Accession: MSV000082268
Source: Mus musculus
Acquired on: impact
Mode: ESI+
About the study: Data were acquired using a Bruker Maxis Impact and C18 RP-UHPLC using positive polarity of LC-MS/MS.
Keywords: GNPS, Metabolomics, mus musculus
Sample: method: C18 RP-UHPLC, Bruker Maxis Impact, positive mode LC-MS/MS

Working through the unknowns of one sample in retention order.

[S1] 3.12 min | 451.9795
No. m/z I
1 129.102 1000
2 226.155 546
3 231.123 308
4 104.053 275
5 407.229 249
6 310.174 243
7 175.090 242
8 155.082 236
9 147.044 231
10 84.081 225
Low-mass fragments fit 84.081 C5H10N+. Commonly read as 84.081 (lysine or pipecolate immonium), though other structures fit.

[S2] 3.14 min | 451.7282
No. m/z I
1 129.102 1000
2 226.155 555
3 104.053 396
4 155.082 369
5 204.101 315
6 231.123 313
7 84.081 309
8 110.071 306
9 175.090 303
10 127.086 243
Low-mass fragments fit 110.071 C5H8N3+, 84.081 C5H10N+. Commonly read as 110.071 (histidine immonium), 84.081 (lysine or pipecolate immonium), though other structures fit.

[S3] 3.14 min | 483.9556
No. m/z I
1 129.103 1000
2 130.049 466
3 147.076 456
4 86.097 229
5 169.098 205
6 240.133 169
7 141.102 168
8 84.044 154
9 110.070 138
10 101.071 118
Low-mass fragments fit 147.076 C5H11N2O3+, 129.103 C6H13N2O+, 101.071 C4H9N2O+, 86.097 C5H12N+, 84.044 C4H6NO+. Commonly read as 86.097 (leucine or isoleucine immonium), 84.044 (glutamate or glutamine fragment), though other structures fit.

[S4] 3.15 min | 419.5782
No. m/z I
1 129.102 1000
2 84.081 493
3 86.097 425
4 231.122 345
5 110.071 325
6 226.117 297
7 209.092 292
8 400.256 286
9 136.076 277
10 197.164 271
Low-mass fragments fit 110.071 C5H8N3+, 86.097 C5H12N+, 84.081 C5H10N+. Commonly read as 110.071 (histidine immonium), 86.097 (leucine or isoleucine immonium), 84.081 (lysine or pipecolate immonium), though other structures fit.

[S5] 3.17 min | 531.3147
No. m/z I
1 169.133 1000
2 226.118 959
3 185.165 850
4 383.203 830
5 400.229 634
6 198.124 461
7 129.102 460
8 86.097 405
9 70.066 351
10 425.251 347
Low-mass fragments fit 86.097 C5H12N+. Commonly read as 86.097 (leucine or isoleucine immonium), though other structures fit.

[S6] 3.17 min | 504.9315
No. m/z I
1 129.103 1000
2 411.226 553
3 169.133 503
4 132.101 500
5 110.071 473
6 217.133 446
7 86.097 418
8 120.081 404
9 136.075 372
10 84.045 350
Low-mass fragments fit 129.103 C6H13N2O+, 120.081 C8H10N+, 110.071 C5H8N3+, 86.097 C5H12N+, 84.045 C4H6NO+. Commonly read as 120.081 (phenylalanine immonium), 110.071 (histidine immonium), 86.097 (leucine or isoleucine immonium), though other structures fit.

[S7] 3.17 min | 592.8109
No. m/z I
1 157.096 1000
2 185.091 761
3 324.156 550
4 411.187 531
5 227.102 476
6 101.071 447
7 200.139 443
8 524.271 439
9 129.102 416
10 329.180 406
Low-mass fragments fit 101.071 C4H9N2O+.

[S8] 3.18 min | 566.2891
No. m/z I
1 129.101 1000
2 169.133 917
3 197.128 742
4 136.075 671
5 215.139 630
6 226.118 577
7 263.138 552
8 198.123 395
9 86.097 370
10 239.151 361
Low-mass fragments fit 86.097 C5H12N+. Commonly read as 86.097 (leucine or isoleucine immonium), though other structures fit.

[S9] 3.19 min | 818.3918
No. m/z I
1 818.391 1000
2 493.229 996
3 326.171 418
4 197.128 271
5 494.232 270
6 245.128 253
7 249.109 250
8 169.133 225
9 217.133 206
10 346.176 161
C38H56N7O13+; most likely C38H55N7O13 as [M+H]+. No structure assigned. (p = 0.87).
Annotated peaks: 169.133 C9H17N2O+ | 197.128 C10H17N2O2+ | 217.133 C13H17N2O+ | 245.128 C14H17N2O2+ | 326.171 C15H24N3O5+ | 818.391 C38H56N7O13+ precursor
Ranked candidates for C38H55N7O13 [M+H]+: CC(C)C(NC(=O)C1CCCN1)C(=O)NC(CCC(=O)O)C(=O)N1CCCC1C(=O)NC(Cc1ccccc1)C(=O)NC(C(=O)NC(CCC(=O)O)C(=O)O)C(C)O (in silico): 0.19 | none of these: 0.81

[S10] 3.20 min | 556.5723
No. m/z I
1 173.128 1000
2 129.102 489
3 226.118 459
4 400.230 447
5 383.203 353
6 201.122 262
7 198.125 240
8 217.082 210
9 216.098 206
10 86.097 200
Low-mass fragments fit 86.097 C5H12N+. Commonly read as 86.097 (leucine or isoleucine immonium), though other structures fit.

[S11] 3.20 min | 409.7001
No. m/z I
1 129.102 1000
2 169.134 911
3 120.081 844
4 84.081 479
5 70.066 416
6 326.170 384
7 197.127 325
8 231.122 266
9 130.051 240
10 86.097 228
Low-mass fragments fit 169.134 C9H17N2O+, 120.081 C8H10N+, 86.097 C5H12N+, 84.081 C5H10N+, 70.066 C4H8N+. Commonly read as 120.081 (phenylalanine immonium), 86.097 (leucine or isoleucine immonium), 84.081 (lysine or pipecolate immonium), though other structures fit.

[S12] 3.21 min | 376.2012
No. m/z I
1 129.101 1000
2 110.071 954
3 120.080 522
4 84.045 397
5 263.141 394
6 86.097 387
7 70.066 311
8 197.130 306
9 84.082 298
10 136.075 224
Low-mass fragments fit 120.080 C8H10N+, 110.071 C5H8N3+, 84.082 C5H10N+, 84.045 C4H6NO+. Commonly read as 120.080 (phenylalanine immonium), 110.071 (histidine immonium), 84.082 (lysine or pipecolate immonium), though other structures fit.

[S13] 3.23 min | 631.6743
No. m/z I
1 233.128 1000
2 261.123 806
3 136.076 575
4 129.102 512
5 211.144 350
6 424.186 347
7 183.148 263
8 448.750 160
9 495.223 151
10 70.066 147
Not annotated.

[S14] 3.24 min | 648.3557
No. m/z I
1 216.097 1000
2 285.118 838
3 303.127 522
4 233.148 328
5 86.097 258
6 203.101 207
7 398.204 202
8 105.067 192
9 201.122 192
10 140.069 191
C27H50N7O11+; most likely C27H49N7O11 as [M+H]+. No structure assigned. (p = 0.84).
Annotated peaks: 86.097 C5H12N+ | 105.067 C3H9N2O2+ | 140.069 C5H8N4O+• | 216.097 C8H14N3O4+ | 285.118 C10H21O9+ | 303.127 C6H19N6O8+

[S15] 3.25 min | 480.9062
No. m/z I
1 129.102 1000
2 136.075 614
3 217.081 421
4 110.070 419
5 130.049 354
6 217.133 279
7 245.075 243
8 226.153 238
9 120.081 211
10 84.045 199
Low-mass fragments fit 120.081 C8H10N+, 84.045 C4H6NO+. Commonly read as 120.081 (phenylalanine immonium), 84.045 (glutamate or glutamine fragment), though other structures fit.
